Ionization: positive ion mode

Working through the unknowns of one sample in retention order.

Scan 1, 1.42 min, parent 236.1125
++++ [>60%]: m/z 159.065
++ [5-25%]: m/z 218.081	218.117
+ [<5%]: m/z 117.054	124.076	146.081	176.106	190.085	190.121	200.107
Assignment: Likely triacetin, CC(=O)OCC(COC(C)=O)OC(C)=O (C9H14O6, [M+NH4]+). Confidence 0.81.
Chance of each structure for C9H14O6 [M+NH4]+: triacetin, CC(=O)OCC(COC(C)=O)OC(C)=O 0.81 | 1,1-diacetyloxypropan-2-yl acetate, CC(=O)OC(C)C(OC(C)=O)OC(C)=O 0.04 | none of these 0.15
Peak assignments: 159.065 C7H11O4+ (loss of C2H7NO2)

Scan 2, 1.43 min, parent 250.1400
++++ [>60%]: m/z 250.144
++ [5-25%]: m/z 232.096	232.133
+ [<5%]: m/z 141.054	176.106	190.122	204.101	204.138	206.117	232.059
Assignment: Formula: undetermined. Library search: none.

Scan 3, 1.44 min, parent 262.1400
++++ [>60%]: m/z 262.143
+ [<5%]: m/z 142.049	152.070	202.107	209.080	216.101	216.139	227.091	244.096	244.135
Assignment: By mass alone: 152.070 C8H10NO2+, 142.049 C6H8NO3+. Formula: undetermined. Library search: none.

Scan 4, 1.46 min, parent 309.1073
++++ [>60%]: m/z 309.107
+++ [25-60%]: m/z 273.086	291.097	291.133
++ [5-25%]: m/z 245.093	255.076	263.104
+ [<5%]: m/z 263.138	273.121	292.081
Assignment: Ion C14H17N2O6+, likely [M+H]+ of C14H16N2O6; structure open. Confidence 0.87.
Peak assignments: 309.107 C14H17N2O6+ precursor | 292.081 C14H14NO6+ (loss of NH3) | 291.097 C14H15N2O5+ (loss of H2O) | 273.086 C14H13N2O4+ (loss of 2 H2O) | 255.076 C14H11N2O3+ (loss of 3 H2O) | 245.093 C13H13N2O3+ (loss of CH2O2 + H2O)

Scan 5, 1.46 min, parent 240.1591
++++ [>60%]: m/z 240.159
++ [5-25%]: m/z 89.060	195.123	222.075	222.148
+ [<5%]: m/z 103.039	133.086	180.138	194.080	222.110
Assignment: The ion is C13H22NO3+. A better scan would help confirm this.

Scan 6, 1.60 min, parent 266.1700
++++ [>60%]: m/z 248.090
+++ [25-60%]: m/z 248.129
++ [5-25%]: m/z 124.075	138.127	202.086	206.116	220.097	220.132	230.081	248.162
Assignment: By mass alone: 138.127 C9H16N+. Formula: undetermined. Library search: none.

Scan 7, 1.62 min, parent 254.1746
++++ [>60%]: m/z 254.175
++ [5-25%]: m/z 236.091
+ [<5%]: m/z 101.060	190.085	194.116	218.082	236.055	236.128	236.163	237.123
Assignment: Best ion formula, uncertain: C14H24NO3+. A better scan would help confirm this.

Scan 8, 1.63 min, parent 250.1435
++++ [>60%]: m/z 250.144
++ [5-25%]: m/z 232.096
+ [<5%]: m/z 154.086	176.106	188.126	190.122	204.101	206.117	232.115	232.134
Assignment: Best ion formula, uncertain: C14H20NO3+. Confidence 0.76.
Peak assignments: 250.144 C14H20NO3+ precursor | 232.134 C14H18NO2+ (loss of H2O) | 206.117 C12H16NO2+ (loss of C2H4O) | 204.101 C12H14NO2+ (loss of C2H6O) | 190.122 C12H16NO+ (loss of C2H4O2) | 176.106 C11H14NO+ (loss of C3H6O2) | 154.086 C8H12NO2+ (loss of C6H8O)

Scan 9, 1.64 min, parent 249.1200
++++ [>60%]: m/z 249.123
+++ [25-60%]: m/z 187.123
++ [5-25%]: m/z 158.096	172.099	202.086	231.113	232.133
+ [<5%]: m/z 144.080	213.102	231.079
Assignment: Formula: undetermined. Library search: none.

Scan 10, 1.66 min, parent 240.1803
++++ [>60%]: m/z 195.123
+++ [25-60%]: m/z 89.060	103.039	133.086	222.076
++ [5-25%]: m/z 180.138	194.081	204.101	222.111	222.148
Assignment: Ion C10H26NO5+, likely [M+NH4]+ of C10H22O5; structure open. A better scan would help confirm this. Confidence 0.85.
Peak assignments: 195.123 C8H19O5+ (loss of C2H7N) | 103.039 C4H7O3+ | 89.060 C4H9O2+

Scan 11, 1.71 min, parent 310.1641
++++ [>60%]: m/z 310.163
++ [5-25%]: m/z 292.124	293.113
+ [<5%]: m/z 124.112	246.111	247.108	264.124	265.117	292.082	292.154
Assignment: Best ion formula, uncertain: C16H24NO5+.

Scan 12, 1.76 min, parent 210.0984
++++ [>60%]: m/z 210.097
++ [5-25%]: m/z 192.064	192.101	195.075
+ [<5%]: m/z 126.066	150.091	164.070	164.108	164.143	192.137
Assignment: Ion C8H12N5O2+, likely [M+H]+ of C8H11N5O2; structure open. Confidence 0.86.
Chance of each structure for C8H11N5O2 [M+H]+: 8-Aminocaffeine, Cn1c(=O)c2c(nc(N)n2C)n(C)c1=O 0.07 | 8-hydroxy-6-imino-1,3,9-trimethylpurin-2-one, Cn1c(=N)c2nc(O)n(C)c2n(C)c1=O 0.05 | 2-amino-6-methoxy-7,9-dimethylpurin-8-one, COc1nc(N)nc2c1n(C)c(=O)n2C 0.04 | none of these 0.84
Peak assignments: 210.097 C8H12N5O2+ precursor | 195.075 C7H9N5O2+• | 192.064 C8H8N4O2+• | 126.066 C5H8N3O+ (loss of C3H4N2O)

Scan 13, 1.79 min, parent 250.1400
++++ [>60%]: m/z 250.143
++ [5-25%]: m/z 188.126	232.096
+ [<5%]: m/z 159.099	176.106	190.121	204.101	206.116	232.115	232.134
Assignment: Formula: undetermined. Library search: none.

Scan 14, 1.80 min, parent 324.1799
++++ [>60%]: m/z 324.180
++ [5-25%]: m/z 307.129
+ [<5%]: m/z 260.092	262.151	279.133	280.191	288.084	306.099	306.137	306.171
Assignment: Likely metal adduct ion. Confidence 0.57.

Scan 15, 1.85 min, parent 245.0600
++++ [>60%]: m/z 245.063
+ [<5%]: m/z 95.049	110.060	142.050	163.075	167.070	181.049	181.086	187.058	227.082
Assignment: By mass alone: 142.050 C6H8NO3+, 110.060 C6H8NO+, 95.049 C6H7O+. Formula: undetermined. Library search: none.

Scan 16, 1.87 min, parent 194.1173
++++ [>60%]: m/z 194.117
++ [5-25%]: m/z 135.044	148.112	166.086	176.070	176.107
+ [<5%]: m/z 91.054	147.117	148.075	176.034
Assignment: Ion C11H16NO2+, likely [M+H]+ of C11H15NO2; structure open. Confidence 0.88.
Peak assignments: 194.117 C11H16NO2+ precursor | 176.107 C11H14NO+ (loss of H2O) | 166.086 C9H12NO2+ (loss of C2H4) | 148.112 C10H14N+ (loss of CH2O2) | 148.075 C9H10NO+ (loss of C2H6O) | 135.044 C8H7O2+ (loss of C3H9N) | 91.054 C7H7+

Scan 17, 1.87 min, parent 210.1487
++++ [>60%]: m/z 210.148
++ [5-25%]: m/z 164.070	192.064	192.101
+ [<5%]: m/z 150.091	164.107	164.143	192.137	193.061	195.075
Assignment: Ion C12H20NO2+, likely [M+H]+ of C12H19NO2; structure open.

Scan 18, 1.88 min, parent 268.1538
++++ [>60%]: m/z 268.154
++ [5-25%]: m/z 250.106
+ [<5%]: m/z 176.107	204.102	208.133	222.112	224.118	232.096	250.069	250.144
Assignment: The ion is C14H22NO4+.

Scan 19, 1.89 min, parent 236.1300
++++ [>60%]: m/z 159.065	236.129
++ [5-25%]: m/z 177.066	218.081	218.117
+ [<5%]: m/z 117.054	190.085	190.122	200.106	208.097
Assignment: Ion C13H18NO3+, likely [M+H]+ of C13H17NO3; structure open.

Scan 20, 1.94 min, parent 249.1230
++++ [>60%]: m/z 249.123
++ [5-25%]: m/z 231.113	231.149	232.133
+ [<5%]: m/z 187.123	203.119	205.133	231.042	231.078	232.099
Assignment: The ion is C13H17N2O3+.

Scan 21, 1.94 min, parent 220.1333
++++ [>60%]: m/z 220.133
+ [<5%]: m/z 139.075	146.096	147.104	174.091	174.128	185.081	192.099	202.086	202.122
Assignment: Ion C13H18NO2+, likely [M+H]+ of C13H17NO2; structure open. Confidence 0.83.
Peak assignments: 220.133 C13H18NO2+ precursor | 202.122 C13H16NO+ (loss of H2O) | 174.128 C12H16N+ (loss of CH2O2) | 174.091 C11H12NO+ (loss of C2H6O) | 147.104 C10H13N+• | 146.096 C10H12N+ (loss of C3H6O2) | 139.075 C8H11O2+ (loss of C5H7N)

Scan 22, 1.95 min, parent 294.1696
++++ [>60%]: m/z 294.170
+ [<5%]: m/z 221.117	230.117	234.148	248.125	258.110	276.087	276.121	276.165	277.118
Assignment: Best ion formula, uncertain: C16H24NO4+. Confidence 0.66.
Peak assignments: 294.170 C16H24NO4+ precursor | 234.148 C14H20NO2+ (loss of C2H4O2) | 230.117 C14H16NO2+ (loss of C2H8O2) | 221.117 C13H17O3+ (loss of C3H7NO)

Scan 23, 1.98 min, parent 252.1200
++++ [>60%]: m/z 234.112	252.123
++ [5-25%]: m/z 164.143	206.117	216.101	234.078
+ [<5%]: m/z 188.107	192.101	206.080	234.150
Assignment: Best ion formula, uncertain: C13H18NO4+. Confidence 0.79.
Peak assignments: 252.123 C13H18NO4+ precursor | 234.112 C13H16NO3+ (loss of H2O) | 216.101 C13H14NO2+ (loss of 2 H2O) | 206.117 C12H16NO2+ (loss of CH2O2) | 188.107 C12H14NO+ (loss of CH2O2 + H2O) | 164.143 C11H18N+ (loss of C2O4)

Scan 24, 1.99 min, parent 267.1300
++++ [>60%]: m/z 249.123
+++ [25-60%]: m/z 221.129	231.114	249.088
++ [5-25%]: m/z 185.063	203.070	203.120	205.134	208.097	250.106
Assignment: Probably not a sample metabolite as such: calcium adduct ion, CaC10H27O3S+. Confidence 0.51.

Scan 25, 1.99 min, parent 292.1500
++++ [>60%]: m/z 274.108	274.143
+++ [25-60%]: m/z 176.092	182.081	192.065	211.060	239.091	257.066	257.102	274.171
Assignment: Formula: undetermined. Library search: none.

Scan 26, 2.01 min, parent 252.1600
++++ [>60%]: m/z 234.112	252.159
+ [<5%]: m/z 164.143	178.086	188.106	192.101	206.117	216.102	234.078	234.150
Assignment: Best ion formula, uncertain: C14H22NO3+.

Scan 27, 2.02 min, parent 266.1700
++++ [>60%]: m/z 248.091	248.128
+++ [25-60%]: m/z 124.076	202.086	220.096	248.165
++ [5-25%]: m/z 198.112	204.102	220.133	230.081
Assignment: Formula: undetermined. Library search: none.

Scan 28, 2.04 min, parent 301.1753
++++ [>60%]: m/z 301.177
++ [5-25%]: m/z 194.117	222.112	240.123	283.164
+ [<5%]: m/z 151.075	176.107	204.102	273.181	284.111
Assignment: Best ion formula, uncertain: C14H25N2O5+. The call may need more than this one scan. Confidence 0.69.
Peak assignments: 301.177 C14H25N2O5+ precursor | 283.164 C14H23N2O4+ (loss of H2O) | 273.181 C13H25N2O4+ (loss of CO) | 240.123 C12H18NO4+ (loss of C2H7NO) | 222.112 C12H16NO3+ (loss of C2H9NO2) | 204.102 C12H14NO2+ (loss of C2H11NO3) | 194.117 C11H16NO2+ | 176.107 C11H14NO+ | 151.075 C9H11O2+

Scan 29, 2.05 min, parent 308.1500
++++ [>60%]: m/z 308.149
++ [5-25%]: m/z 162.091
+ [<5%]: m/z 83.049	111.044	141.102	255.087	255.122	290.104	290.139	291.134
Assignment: Probably not a sample metabolite as such: calcium adduct ion, CaC13H27NO3Na+. Confidence 0.53.

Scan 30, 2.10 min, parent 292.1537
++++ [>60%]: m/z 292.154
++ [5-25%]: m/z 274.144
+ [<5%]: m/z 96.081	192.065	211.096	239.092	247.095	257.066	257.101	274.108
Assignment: Ion C16H22NO4+, likely [M+H]+ of C16H21NO4; structure open. Confidence 0.75.
Peak assignments: 292.154 C16H22NO4+ precursor | 274.144 C16H20NO3+ (loss of H2O) | 211.096 C11H15O4+ (loss of C5H7N) | 192.065 C10H10NO3+ | 96.081 C6H10N+

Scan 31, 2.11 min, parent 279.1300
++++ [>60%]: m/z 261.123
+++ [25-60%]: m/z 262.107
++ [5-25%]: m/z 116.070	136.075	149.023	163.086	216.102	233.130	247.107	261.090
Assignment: By mass alone: 136.075 C8H10NO+, 116.070 C5H10NO2+. Formula: undetermined. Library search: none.

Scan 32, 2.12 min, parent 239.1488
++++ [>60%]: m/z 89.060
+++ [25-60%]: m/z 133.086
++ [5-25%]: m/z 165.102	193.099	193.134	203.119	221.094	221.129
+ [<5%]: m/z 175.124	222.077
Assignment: By mass alone: 165.102 C9H13N2O+, 133.086 C6H13O3+, 89.060 C4H9O2+. Tentative formulas, best first: C10H23O6+ 0.15. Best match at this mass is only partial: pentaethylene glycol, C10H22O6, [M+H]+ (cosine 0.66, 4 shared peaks).

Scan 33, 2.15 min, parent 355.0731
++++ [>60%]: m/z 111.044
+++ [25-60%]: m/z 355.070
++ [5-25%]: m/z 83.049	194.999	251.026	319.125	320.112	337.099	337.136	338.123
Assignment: By mass alone: 111.044 C6H7O2+, 83.049 C5H7O+. Tentative formulas, best first: C19H16O5P+ 0.15. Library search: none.

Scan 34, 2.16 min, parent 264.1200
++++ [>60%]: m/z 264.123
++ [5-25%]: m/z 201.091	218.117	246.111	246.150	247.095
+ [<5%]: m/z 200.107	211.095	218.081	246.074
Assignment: Best ion formula, uncertain: C14H18NO4+. Confidence 0.79.
Peak assignments: 264.123 C14H18NO4+ precursor | 247.095 C14H15O4+ (loss of NH3) | 246.111 C14H16NO3+ (loss of H2O) | 218.117 C13H16NO2+ (loss of CH2O2) | 218.081 C12H12NO3+ (loss of C2H6O) | 211.095 C11H15O4+ (loss of C3H3N) | 201.091 C13H13O2+ (loss of CH5NO2) | 200.107 C13H14NO+ (loss of CH2O2 + H2O)
